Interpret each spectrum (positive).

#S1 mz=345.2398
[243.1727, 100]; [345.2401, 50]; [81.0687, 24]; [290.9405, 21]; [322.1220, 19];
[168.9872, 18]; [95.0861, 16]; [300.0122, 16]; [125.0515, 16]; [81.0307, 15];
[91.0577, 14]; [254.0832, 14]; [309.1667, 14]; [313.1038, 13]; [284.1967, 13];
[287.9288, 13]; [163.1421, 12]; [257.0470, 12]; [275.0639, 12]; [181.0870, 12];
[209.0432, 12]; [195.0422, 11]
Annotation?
Best ion formula, uncertain: C20H34NaO3+. Much of the strong signal is not assigned to this ion. RT 458 s.

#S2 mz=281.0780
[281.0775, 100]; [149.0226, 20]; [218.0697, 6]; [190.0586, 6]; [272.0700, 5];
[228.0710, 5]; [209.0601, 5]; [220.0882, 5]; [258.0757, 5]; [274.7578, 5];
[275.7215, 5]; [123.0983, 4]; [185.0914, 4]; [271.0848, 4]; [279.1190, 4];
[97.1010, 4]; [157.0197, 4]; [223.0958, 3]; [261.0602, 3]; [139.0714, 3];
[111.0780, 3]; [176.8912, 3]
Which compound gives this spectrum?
Best ion formula, uncertain: C15H14NaO4+. RT 458 s.

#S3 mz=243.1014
[189.0544, 100] = C11H9O3+; [243.1023, 91] = C15H15O3+ (precursor); [131.0494, 50] = C9H7O+; [201.0547, 21] = C12H9O3+; [213.0566, 16];
[175.0434, 16]; [187.0340, 15]; [190.0575, 12]; [160.0416, 12]; [173.0547, 11];
[169.0634, 11]; [200.0475, 10] = C12H8O3+•; [185.0538, 10]; [227.0718, 8]; [215.0731, 7];
[212.0802, 7]; [226.0877, 7]; [143.0464, 6]; [159.0420, 6]; [115.0567, 6];
[145.0610, 6]; [79.0552, 6] = C6H7+
Identity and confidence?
The ion is C15H15O3+. A better scan would help confirm this. (p = 0.97). RT 459 s.
Structure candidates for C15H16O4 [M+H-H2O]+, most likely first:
Auraptenol, C=C(C)C(O)Cc1c(OC)ccc2ccc(=O)oc12: 0.18
none of these: 0.82

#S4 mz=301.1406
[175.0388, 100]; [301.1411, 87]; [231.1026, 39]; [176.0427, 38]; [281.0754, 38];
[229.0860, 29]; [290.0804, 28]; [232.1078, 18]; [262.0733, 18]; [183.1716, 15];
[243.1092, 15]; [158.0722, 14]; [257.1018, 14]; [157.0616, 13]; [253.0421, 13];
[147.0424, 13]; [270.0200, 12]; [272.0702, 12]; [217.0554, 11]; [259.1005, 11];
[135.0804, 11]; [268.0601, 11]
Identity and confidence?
Best ion formula, uncertain: C16H22NaO4+. RT 459 s.

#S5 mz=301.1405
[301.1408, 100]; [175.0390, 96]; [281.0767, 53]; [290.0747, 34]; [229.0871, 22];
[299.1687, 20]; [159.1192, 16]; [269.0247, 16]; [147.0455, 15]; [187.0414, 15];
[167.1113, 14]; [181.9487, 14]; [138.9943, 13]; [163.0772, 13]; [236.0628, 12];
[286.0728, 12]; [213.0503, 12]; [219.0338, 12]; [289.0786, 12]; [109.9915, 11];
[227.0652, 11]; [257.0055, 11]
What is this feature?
Best ion formula, uncertain: C16H22NaO4+. A better scan would help confirm this. Much of the strong signal is not assigned to this ion. RT 460 s.

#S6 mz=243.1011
[243.1011, 100] = C15H15O3+ (precursor); [189.0542, 91] = C11H9O3+; [131.0486, 38] = C9H7O+; [159.0432, 25] = C10H7O2+; [187.0369, 19];
[161.0611, 15]; [201.0520, 12]; [175.0377, 12]; [190.0607, 10]; [229.0823, 8];
[81.0696, 7] = C6H9+; [203.0708, 7] = C12H11O3+; [173.0618, 7]; [228.0774, 7]; [215.0741, 6];
[168.0599, 6]; [172.0877, 6]; [188.0393, 6]; [155.0499, 6] = C11H7O+; [155.0826, 6];
[228.0476, 5]; [145.0636, 5]
Best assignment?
The ion is C15H15O3+. A better scan would help confirm this. (p = 0.96). RT 461 s.

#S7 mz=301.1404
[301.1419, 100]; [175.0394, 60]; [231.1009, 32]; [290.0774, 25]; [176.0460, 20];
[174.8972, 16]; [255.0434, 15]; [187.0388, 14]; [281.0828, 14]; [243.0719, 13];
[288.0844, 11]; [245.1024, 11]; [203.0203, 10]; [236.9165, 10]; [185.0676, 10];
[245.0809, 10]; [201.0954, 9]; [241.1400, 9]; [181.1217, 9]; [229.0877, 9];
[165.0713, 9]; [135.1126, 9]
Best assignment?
Best ion formula, uncertain: C16H22NaO4+. RT 461 s.

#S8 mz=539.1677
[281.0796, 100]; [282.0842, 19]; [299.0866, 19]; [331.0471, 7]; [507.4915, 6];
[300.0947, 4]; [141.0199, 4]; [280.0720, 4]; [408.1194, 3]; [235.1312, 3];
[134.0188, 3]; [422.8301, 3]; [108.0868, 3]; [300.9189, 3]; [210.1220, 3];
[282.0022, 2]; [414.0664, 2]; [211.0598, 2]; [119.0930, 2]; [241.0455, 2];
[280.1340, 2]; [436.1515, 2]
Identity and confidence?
The ion is C30H28NaO8+. A better scan would help confirm this. (p = 0.93). RT 462 s.

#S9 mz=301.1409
[175.0383, 100] = C10H7O3+; [301.1417, 65] = C16H22NaO4+ (precursor); [281.0818, 25]; [231.0994, 23] = C12H16NaO3+; [229.0809, 23];
[97.0636, 15]; [289.0751, 14]; [177.0464, 12]; [176.0410, 12]; [290.0838, 11];
[147.0416, 11] = C7H8NaO2+; [102.0633, 11]; [187.0434, 10]; [259.0932, 10] = C13H16NaO4+; [241.0927, 10];
[199.0651, 10]; [129.0085, 9]; [299.0857, 9]; [149.0120, 9]; [260.0918, 9];
[213.0544, 8]; [250.9981, 8]
Identity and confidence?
Best ion formula, uncertain: C16H22NaO4+. (p = 0.84). RT 463 s.

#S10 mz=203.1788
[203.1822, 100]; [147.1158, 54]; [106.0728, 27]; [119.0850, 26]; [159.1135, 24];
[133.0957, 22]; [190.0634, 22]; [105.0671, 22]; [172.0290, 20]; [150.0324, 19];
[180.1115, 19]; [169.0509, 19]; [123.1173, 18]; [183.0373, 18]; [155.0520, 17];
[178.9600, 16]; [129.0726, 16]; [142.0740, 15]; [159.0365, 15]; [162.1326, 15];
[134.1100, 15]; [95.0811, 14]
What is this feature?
Losses from the precursor: C4H8 to 147.1158. Low-mass fragments fit 123.1173 C9H15+, 119.0850 C9H11+. Formula: undetermined. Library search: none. RT 464 s.

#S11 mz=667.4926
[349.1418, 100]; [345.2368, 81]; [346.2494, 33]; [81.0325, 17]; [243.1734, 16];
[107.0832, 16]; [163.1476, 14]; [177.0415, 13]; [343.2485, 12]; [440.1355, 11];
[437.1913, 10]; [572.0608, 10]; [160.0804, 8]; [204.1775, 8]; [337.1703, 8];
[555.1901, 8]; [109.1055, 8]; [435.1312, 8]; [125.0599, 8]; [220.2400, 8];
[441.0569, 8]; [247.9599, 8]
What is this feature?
Low-mass fragments fit 163.1476 C12H19+, 125.0599 C7H9O2+. Formula: undetermined. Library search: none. RT 467 s.

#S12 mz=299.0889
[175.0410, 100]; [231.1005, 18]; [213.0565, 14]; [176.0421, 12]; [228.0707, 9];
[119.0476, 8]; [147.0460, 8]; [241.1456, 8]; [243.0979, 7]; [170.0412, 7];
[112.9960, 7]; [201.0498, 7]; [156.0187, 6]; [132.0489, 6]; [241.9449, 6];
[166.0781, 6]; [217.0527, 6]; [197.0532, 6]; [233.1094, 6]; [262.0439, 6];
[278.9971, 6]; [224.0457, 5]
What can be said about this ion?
Best ion formula, uncertain: C15H16NaO5+. A better scan would help confirm this. Much of the strong signal is not assigned to this ion. RT 470 s.

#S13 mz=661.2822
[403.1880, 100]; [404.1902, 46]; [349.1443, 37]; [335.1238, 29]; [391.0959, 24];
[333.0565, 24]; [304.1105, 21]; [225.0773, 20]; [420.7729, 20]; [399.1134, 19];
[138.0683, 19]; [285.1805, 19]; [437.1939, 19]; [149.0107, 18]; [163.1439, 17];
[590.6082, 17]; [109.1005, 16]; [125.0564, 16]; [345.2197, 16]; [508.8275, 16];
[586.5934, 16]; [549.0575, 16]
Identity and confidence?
Low-mass fragments fit 163.1439 C7H19N2O2+, 109.1005 C8H13+. Candidate ion formulas, none certain: C29H45N2O15+ 0.30. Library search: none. RT 471 s.

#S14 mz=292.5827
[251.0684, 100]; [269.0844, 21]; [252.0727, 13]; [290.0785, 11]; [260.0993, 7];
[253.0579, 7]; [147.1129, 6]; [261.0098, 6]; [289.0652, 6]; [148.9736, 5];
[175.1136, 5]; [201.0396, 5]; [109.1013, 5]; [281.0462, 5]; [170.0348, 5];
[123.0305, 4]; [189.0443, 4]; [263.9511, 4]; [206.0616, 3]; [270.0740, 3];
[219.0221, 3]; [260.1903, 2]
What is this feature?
Formula: undetermined. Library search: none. RT 474 s.

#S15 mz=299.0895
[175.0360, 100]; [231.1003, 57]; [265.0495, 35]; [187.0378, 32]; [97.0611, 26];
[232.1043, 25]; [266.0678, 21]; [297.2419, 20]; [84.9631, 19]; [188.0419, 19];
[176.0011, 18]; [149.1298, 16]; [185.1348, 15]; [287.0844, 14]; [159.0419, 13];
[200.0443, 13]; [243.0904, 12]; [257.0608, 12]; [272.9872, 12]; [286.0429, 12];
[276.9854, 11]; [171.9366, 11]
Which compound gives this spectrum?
Best ion formula, uncertain: C15H16NaO5+. RT 475 s.

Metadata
Instrument: maXis 4G
Study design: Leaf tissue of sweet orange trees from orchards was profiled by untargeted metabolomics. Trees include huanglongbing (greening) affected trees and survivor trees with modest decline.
Method: maXis 4G LC-MS
Run type: blank
Dataset: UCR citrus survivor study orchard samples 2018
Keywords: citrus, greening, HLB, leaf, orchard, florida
